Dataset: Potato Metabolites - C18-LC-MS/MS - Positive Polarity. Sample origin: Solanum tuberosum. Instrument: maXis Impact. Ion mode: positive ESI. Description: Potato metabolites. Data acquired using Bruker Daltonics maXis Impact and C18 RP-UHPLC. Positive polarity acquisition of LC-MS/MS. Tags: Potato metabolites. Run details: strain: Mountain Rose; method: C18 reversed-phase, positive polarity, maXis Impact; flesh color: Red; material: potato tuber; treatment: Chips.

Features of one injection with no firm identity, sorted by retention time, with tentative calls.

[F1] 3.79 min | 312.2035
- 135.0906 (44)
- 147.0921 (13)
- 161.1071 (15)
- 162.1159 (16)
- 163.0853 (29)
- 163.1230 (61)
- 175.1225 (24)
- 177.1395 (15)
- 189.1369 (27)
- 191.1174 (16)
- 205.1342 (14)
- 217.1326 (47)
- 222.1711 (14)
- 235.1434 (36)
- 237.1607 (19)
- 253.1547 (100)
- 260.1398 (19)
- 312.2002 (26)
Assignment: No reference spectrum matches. Ranked ion formulas (unconfirmed): C14H26N5O3+ (88% of fragment height). If right, neutral C14H25N5O3, [M+H]+. Under C14H26N5O3+: peaks explained: 253.1547 C13H21N2O3+, 237.1607 C13H21N2O2+, 235.1434 C13H19N2O2+, 222.1711 C11H20N5+, 217.1326 C13H17N2O+, 205.1342 C12H17N2O+, 191.1174 C11H15N2O+, 177.1395 C11H17N2+, 175.1225 C11H15N2+, 163.1230 C10H15N2+, 161.1071 C10H13N2+.

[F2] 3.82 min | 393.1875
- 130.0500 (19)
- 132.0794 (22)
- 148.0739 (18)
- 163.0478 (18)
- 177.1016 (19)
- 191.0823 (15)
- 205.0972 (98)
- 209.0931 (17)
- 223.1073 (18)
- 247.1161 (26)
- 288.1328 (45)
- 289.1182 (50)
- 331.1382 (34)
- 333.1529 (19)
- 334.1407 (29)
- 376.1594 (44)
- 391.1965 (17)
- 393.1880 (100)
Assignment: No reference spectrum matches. No formula scored well. Neutral losses: NH3 to 376.1594. Fragments with one fitting formula: 130.0500 C5H8NO3+.

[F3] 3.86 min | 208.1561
- 107.0610 (14) = C6H7N2+
- 108.0676 (25) = C6H8N2+•
- 121.0751 (5) = C7H9N2+ (C3H9N3 lost)
- 125.0701 (9)
- 133.0756 (8) = C8H9N2+ (C2H9N3 lost)
- 134.0815 (7)
- 149.1071 (100) = C9H13N2+ (CH5N3 lost)
- 150.1107 (11)
- 191.1183 (6)
Assignment: C10H18N5+; most likely C10H17N5 as [M+H]+. No structure assigned. (p = 0.89)

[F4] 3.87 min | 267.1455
- 94.0652 (25) = C6H8N+
- 120.0797 (68) = C8H10N+
- 122.0601 (29) = C7H8NO+
- 122.0957 (100) = C8H12N+
- 145.0767 (34) = C9H9N2+
- 147.0911 (42)
- 148.0979 (26) = C6H14NO3+
- 161.1073 (45) = C10H13N2+
- 163.1226 (79) = C10H15N2+
- 164.1175 (22) = C9H14N3+
- 165.1025 (35) = C9H13N2O+
- 166.0862 (80) = C9H12NO2+
- 181.1418 (46)
- 191.0808 (35) = C10H11N2O2+ (C2H8N2O lost)
- 208.1044 (31)
- 233.1647 (35)
- 249.1596 (32)
- 265.1542 (54)
Assignment: C12H19N4O3+; most likely C12H18N4O3 as [M+H]+. No structure assigned. This scan alone may not settle the call. (p = 0.72)

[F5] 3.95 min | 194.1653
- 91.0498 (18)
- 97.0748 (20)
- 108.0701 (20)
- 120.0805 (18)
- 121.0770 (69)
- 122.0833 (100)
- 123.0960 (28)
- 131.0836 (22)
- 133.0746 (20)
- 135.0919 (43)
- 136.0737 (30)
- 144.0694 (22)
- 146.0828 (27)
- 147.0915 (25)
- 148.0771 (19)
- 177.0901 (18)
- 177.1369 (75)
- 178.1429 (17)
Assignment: C11H20N3+; most likely C11H19N3 as [M+H]+. No structure assigned. Much of the strong signal is not assigned to this ion.

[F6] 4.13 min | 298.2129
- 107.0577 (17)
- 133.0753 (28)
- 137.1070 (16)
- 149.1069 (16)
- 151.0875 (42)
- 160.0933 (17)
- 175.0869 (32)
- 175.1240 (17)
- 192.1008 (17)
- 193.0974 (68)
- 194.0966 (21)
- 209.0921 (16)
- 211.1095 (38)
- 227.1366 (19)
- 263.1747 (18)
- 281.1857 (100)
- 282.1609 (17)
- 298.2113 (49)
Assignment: Tentative composition C15H28N3O3+.

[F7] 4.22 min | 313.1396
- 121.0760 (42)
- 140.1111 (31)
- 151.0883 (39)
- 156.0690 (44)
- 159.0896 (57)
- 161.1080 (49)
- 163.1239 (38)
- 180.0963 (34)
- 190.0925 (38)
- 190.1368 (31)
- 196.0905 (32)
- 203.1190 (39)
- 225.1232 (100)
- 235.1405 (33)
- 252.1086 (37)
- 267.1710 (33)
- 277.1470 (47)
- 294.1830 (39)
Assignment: Tentative composition C14H21N2O6+. This scan alone may not settle the call.

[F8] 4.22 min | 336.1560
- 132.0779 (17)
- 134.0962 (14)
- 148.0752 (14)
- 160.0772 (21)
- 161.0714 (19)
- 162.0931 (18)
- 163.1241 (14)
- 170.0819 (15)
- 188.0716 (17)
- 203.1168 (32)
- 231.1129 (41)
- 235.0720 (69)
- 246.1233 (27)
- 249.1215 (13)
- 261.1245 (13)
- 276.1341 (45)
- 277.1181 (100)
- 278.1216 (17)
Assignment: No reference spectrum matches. Ranked ion formulas (unconfirmed): C16H22N3O5+ (83% of fragment height). Neutral losses: C2H4O2 to 276.1341, C2H5NO2 to 261.1245. Fragments with one fitting formula: 134.0962 C9H12N+.

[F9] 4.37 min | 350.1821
- 98.0609 (13) = C5H8NO+
- 132.0813 (19) = C9H10N+
- 160.0744 (24)
- 163.0493 (22) = C8H7N2O2+
- 163.0847 (9)
- 166.0862 (8) = C9H12NO2+
- 175.1250 (12)
- 184.0978 (15) = C9H14NO3+
- 187.0883 (8)
- 205.0977 (17) = C11H13N2O2+
- 221.1282 (11) = C12H17N2O2+
- 228.1027 (8) = C14H14NO2+
- 230.0902 (11)
- 245.1280 (11) = C14H17N2O2+
- 290.1490 (28) = C15H20N3O3+ (CH4N2O lost)
- 291.1338 (100) = C15H19N2O4+ (CH5N3 lost)
- 292.1366 (12)
- 350.1807 (33) = precursor
Assignment: C16H24N5O4+; most likely C16H23N5O4 as [M+H]+. No structure assigned. (p = 0.76)

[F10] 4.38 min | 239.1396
- 84.0814 (13) = C5H10N+
- 109.0745 (9)
- 119.0581 (13)
- 123.0475 (10)
- 133.0773 (19)
- 134.0966 (100) = C9H12N+
- 135.0979 (17)
- 138.0163 (10)
- 147.0622 (10)
- 149.1106 (9)
- 153.1013 (18) = C8H13N2O+ (C4H6O2 lost)
- 162.0544 (57) = C9H8NO2+ (C3H11NO lost)
- 173.1069 (9) = C11H13N2+ (CH6O3 lost)
- 175.1221 (21) = C11H15N2+ (CH2O2 + H2O lost)
- 178.0935 (8)
- 197.1286 (14) = C10H17N2O2+ (C2H2O lost)
- 221.1316 (11)
- 223.1811 (22)
Assignment: Tentative composition C12H19N2O3+. (p = 0.57)

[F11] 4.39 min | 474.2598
- 123.0442 (13) = C7H7O2+ (*Cc1ccc(O)c(O)c1)
- 165.0546 (13) = C9H9O3+ (*C(=O)CCc1ccc(O)c(O)c1)
- 222.1130 (100) = C12H16NO3+ (*CCCNC(=O)CCc1ccc(O)c(O)c1)
- 223.1160 (13)
- 236.1283 (8) = C13H18NO3+ (*CCCCNC(=O)CCc1ccc(O)c(O)c1)
- 293.1851 (4) = C16H25N2O3+
- 474.2593 (33) = precursor
Assignment: Likely Di-dihydrocaffeoyl spermidine, O=C(CCc1ccc(O)c(O)c1)NCCCCNCCCNC(=O)CCc1ccc(O)c(O)c1 (C25H35N3O6, [M+H]+). (p = 0.80).
Ranked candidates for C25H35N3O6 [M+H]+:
  Di-dihydrocaffeoyl spermidine, O=C(CCc1ccc(O)c(O)c1)NCCCCNCCCNC(=O)CCc1ccc(O)c(O)c1 (0.80)
  NCCCCN(CCCNC(=O)CCc1ccc(O)c(O)c1)C(=O)CCc1ccc(O)c(O)c1 (0.06)
  NCCCNCCCCN(C(=O)CCc1ccc(O)c(O)c1)C(=O)CCc1ccc(O)c(O)c1 (0.03)
  NCCCN(CCCCNC(=O)CCc1ccc(O)c(O)c1)C(=O)CCc1ccc(O)c(O)c1 (0.03)
  other (0.08)

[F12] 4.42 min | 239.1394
- 84.0796 (12) = C5H10N+
- 94.0654 (15) = C6H8N+
- 120.0811 (17) = C8H10N+
- 132.0777 (9)
- 133.0790 (12)
- 134.0959 (17) = C9H12N+
- 135.0531 (10)
- 148.1117 (100) = C10H14N+ (C2H5NO3 lost)
- 149.1132 (15)
- 152.1061 (21) = C9H14NO+ (C3H5NO2 lost)
- 153.1389 (8) = C9H17N2+ (C3H2O3 lost)
- 166.1221 (18) = C10H16NO+ (C2H3NO2 lost)
- 175.1258 (34)
- 177.1382 (9) = C11H17N2+ (CH2O3 lost)
- 179.0795 (11)
- 211.1412 (8)
- 222.0715 (8)
- 223.1115 (10)
Assignment: C12H19N2O3+; most likely C12H18N2O3 as [M+H]+. No structure assigned. This scan alone may not settle the call. (p = 0.88)

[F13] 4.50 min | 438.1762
- 121.0725 (8)
- 127.0383 (8) = C6H7O3+
- 139.0415 (10)
- 146.0796 (10)
- 147.0432 (100) = C9H7O2+
- 148.0490 (11)
- 162.0549 (9) = C9H8NO2+
- 165.1009 (9)
- 175.0902 (8)
- 206.1199 (8)
- 215.0789 (9)
- 233.1360 (8)
- 238.1353 (9)
- 291.1272 (8)
- 307.1326 (9) = C20H19O3+
- 313.1404 (11)
- 423.2102 (10)
- 436.2146 (10)
Assignment: Tentative composition C21H28NO9+. This ion alone may not settle the call. (p = 0.72)

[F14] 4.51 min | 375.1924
- 135.0929 (35)
- 148.1121 (30) = C10H14N+
- 161.1075 (27) = C10H13N2+
- 163.0393 (34) = C9H7O3+
- 179.0829 (26)
- 187.0893 (30)
- 187.1193 (34)
- 201.1118 (41) = C10H17O4+
- 231.1135 (28) = C13H15N2O2+
- 243.0878 (35) = C14H13NO3+•
- 259.1028 (28)
- 268.1357 (27)
- 275.1415 (31)
- 287.1473 (25)
- 298.1352 (30)
- 373.1653 (28)
- 373.2190 (30)
- 375.1914 (100) = precursor
Assignment: C20H27N2O5+; most likely C20H26N2O5 as [M+H]+. No structure assigned. (p = 0.74)

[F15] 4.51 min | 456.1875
- 110.0609 (8) = C6H8NO+
- 111.0453 (7)
- 128.0690 (11)
- 137.0714 (7)
- 146.0802 (20) = C6H12NO3+
- 147.0441 (100) = C9H7O2+
- 148.0457 (9)
- 165.0549 (8) = C9H9O3+
- 175.1176 (7)
- 177.0546 (7) = C10H9O3+
- 188.0932 (7)
- 208.1016 (8)
- 212.0941 (8)
- 213.0954 (7) = C7H17O7+
- 238.1081 (6) = C12H16NO4+
- 293.1028 (22) = C15H17O6+
- 317.1503 (7)
- 454.2023 (8)
Assignment: Tentative composition C21H30NO10+. This scan alone may not settle the call. (p = 0.73)

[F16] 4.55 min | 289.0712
- 107.0499 (14) = C7H7O+
- 121.0289 (7) = C7H5O2+
- 135.0539 (5)
- 141.0691 (6) = C11H9+
- 147.0418 (5)
- 149.0235 (38) = C8H5O3+
- 153.0175 (20) = C7H5O4+
- 159.0970 (6)
- 169.0661 (8)
- 170.0986 (6)
- 187.0825 (6)
- 197.0597 (10) = C13H9O2+ (C2H4O4 lost)
- 215.0706 (100) = C13H11O3+ (C2H2O3 lost)
- 216.0710 (19)
- 243.0654 (31) = C14H11O4+ (CH2O2 lost)
- 244.0687 (8)
- 271.0611 (22) = C15H11O5+ (H2O lost)
- 272.0637 (8)
Assignment: Tentatively Dihydrokaempferol, O=C1c2c(O)cc(O)cc2OC(c2ccc(O)cc2)C1O or a related isomer (C15H12O6, [M+H]+). (p = 0.68)

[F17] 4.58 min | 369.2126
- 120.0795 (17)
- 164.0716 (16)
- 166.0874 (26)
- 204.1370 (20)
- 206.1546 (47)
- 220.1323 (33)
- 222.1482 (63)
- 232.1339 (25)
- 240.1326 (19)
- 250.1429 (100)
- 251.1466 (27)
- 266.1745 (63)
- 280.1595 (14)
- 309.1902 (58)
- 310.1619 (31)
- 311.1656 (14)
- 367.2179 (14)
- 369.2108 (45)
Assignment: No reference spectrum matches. Ranked ion formulas (unconfirmed): C17H29N4O5+ (86% of fragment height). Neutral losses: C2H4O2 to 309.1902. Fragments with one fitting formula: 166.0874 C9H12NO2+.

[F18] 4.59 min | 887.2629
- 271.0606 (100) = C15H11O5+
- 272.0640 (13)
- 433.1122 (13) = C21H21O10+
- 434.1134 (4)
- 725.2043 (12) = C36H37O16+
- 726.2057 (5)
- 887.2655 (10) = precursor
Assignment: C42H47O21+; most likely C42H47O21 as [M]+. No structure assigned. (p = 0.88).
Ranked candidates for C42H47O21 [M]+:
  Pelargonidin 3-(4'''-p-coumarylrutinoside)-5-glucoside, CC1OC(OCC2OC(Oc3cc4c(OC5OC(CO)C(O)C(O)C5O)cc(O)cc4[o+]c3-c3ccc(O)cc3)C(O)C(O)C2O)C(O)C(O)C1OC(=O)C=Cc1ccc(O)cc1 (0.46)
  other (0.54)

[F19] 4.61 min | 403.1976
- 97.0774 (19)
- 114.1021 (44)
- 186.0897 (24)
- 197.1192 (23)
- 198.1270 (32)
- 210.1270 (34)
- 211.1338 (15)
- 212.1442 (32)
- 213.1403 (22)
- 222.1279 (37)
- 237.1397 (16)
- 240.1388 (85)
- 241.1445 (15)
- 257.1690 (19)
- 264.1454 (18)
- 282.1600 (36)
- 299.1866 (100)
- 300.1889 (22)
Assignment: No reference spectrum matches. Ranked ion formulas (unconfirmed): C20H27N4O5+ (83% of fragment height).

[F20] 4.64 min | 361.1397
- 156.0800 (36) = C11H10N+
- 167.0725 (34) = C12H9N+•
- 168.0788 (100) = C9H12O3+•
- 169.0881 (33) = C12H11N+•
- 170.0959 (63) = C12H12N+
- 180.0787 (43) = C10H12O3+•
- 182.0960 (36) = C13H12N+
- 186.0908 (72) = C12H12NO+
- 194.0956 (37) = C14H12N+
- 196.0744 (67) = C13H10NO+
- 198.0917 (35) = C13H12NO+
- 200.0698 (40) = C12H10NO2+
- 210.0907 (71) = C14H12NO+
- 222.0918 (34) = C15H12NO+
- 238.0844 (64) = C15H12NO2+
- 242.0800 (40) = C14H12NO3+
- 254.0810 (39) = C15H12NO3+
- 284.0910 (54) = C16H14NO4+ (C2H7NO2 lost)
Assignment: C18H21N2O6+; most likely C18H20N2O6 as [M+H]+. No structure assigned. (p = 0.90)

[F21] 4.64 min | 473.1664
- 83.0461 (5)
- 96.0860 (6)
- 111.0440 (6) = C6H7O2+
- 119.0494 (8) = C8H7O+
- 127.0344 (6)
- 147.0443 (100) = C9H7O2+
- 148.0460 (16)
- 185.0978 (7)
- 198.0914 (8)
- 202.0952 (7)
- 207.1125 (7)
- 215.1254 (5)
- 220.0996 (5)
- 221.0969 (6) = C16H13O+
- 293.1015 (33) = C15H17O6+
- 345.1584 (8)
- 458.2348 (5)
- 471.2294 (10)
Assignment: C21H29O12+; most likely C21H28O12 as [M+H]+. No structure assigned. (p = 0.76)

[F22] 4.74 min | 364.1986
- 132.0839 (18)
- 160.0753 (22) = C10H10NO+
- 162.0913 (23) = C10H12NO+
- 163.0487 (23) = C6H5N5O+•
- 188.0717 (22) = C11H10NO2+
- 204.1214 (17)
- 205.0967 (20) = C11H13N2O2+
- 217.0969 (17) = C12H13N2O2+
- 231.1508 (22) = C14H19N2O+
- 258.1571 (18)
- 259.1457 (65) = C15H19N2O2+
- 260.1459 (18)
- 263.1035 (26) = C13H15N2O4+
- 304.1639 (27) = C16H22N3O3+ (CH4N2O lost)
- 305.1493 (100) = C16H21N2O4+ (CH5N3 lost)
- 306.1493 (25)
- 347.1828 (15)
- 364.1972 (50) = precursor
Assignment: C17H26N5O4+; most likely C17H25N5O4 as [M+H]+. No structure assigned. (p = 0.83)

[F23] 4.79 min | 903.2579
- 147.0432 (7) = C9H7O2+
- 271.0608 (100) = C15H11O5+
- 272.0648 (24)
- 433.1138 (11) = C21H21O10+
- 741.2000 (13) = C36H37O17+
- 742.1982 (11) = C32H38O20+•
- 900.4933 (4)
- 903.2547 (8) = precursor
Assignment: C42H47O22+; most likely C42H47O22 as [M]+. No structure assigned. (p = 0.89).
Ranked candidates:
  O=C(C=Cc1ccc(O)cc1)OCC1OC(Oc2cc3c(OC4OC(CO)C(O)C(O)C4O)cc(=O)cc-3oc2-c2ccc(O)cc2)C(OC2OC(CO)C(O)C(O)C2O)C(O)C1O as [M+H]+ (0.05)
  O=C(C=Cc1ccc(O)cc1)OCC1OC(OC2C(Oc3cc4c(OC5OC(CO)C(O)C(O)C5O)cc(O)cc4[o+]c3-c3ccc(O)cc3)OC(CO)C(O)C2O)C(O)C(O)C1O as [M]+ (0.05)
  other (0.90)

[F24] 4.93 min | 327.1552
- 127.0369 (16)
- 136.0380 (17) = C7H6NO2+
- 147.0511 (18)
- 150.0569 (16)
- 162.0528 (22)
- 166.0488 (42) = C8H8NO3+
- 178.1230 (54) = C11H16NO+
- 179.1210 (17)
- 194.1132 (23)
- 204.1033 (18) = C12H14NO2+
- 222.1139 (61) = C12H16NO3+
- 223.1189 (17)
- 224.1279 (17) = C12H18NO3+
- 237.1230 (23) = C12H17N2O3+ (C3H6O3 lost)
- 250.1085 (100) = C13H16NO4+ (C2H7NO2 lost)
- 264.1210 (26) = C14H18NO4+ (CH5NO2 lost)
- 274.1061 (49) = C15H16NO4+ (2 H2O + NH3 lost)
- 292.1143 (40)
Assignment: C15H23N2O6+; most likely C15H22N2O6 as [M+H]+. No structure assigned. (p = 0.72)

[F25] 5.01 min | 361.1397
- 103.0542 (26) = C8H7+
- 131.0503 (19)
- 134.0586 (17)
- 182.0973 (16) = C13H12N+
- 184.1112 (26) = C13H14N+
- 212.1087 (50)
- 228.1062 (51)
- 248.1319 (16) = C17H16N2+•
- 255.1167 (17)
- 256.0969 (100) = C15H14NO3+
- 257.1031 (18)
- 258.1152 (39)
- 268.1004 (23)
- 283.1071 (33) = C16H15N2O3+ (C2H6O3 lost)
- 284.0916 (98) = C16H14NO4+ (C2H7NO2 lost)
- 298.1092 (18) = C17H16NO4+ (CH5NO2 lost)
- 308.0919 (31) = C18H14NO4+ (2 H2O + NH3 lost)
- 326.0995 (27) = C18H16NO5+ (H2O + NH3 lost)
Assignment: C18H21N2O6+; most likely C18H20N2O6 as [M+H]+. No structure assigned. (p = 0.83)
